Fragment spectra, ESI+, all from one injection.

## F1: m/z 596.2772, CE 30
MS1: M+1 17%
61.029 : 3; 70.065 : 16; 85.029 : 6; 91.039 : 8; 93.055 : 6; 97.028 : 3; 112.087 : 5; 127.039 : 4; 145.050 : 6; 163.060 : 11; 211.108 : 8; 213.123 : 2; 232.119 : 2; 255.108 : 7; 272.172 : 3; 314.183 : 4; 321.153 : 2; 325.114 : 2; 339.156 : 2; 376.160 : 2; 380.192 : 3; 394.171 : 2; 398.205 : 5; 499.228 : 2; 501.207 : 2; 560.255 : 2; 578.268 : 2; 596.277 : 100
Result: C23H42N5O13+; most likely C23H41N5O13 as [M+H]+. No structure assigned. A better scan would help confirm this. Elutes at 10.6 min.
Peak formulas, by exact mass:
- 596.277: precursor
- 578.268: C23H40N5O12+
- 398.205: C19H30N2O7+•
- 394.171: C16H28NO10+
- 380.192: C16H30NO9+
- 376.160: C16H26NO9+
- 339.156: C16H23N2O6+
- 325.114: C13H17N4O6+
- 314.183: C13H24N5O4+
- 272.172: C11H22N5O3+
- 213.123: C10H17N2O3+
- 211.108: C10H15N2O3+
- 163.060: C6H11O5+
- 145.050: C6H9O4+
- 127.039: C6H7O3+
- 112.087: C5H10N3+
- 97.028: C5H5O2+
- 93.055: C3H9O3+
- 91.039: C3H7O3+
- 85.029: C4H5O2+
- 70.065: C4H8N+
- 61.029: C2H5O2+

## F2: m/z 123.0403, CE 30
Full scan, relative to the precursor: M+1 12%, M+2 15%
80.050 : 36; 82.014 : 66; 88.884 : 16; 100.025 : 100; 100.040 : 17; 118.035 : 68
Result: Probably not a sample metabolite as such: magnesium adduct ion, MgC4H7N2O+. Elutes at 10.6 min.

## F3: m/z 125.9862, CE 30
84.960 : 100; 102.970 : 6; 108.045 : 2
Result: Probably not a sample metabolite as such: calcium adduct ion, CaC3H4NO2+. Elutes at 10.6 min.

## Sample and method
Acquired on: Thermo Q Exactive HF hybrid Orbitrap
Run type: pooled QC
Run details: material: Feces; chromatography: HILIC; XBridge BEH Amide (100 x 2.1mm,2.5um)
Dataset: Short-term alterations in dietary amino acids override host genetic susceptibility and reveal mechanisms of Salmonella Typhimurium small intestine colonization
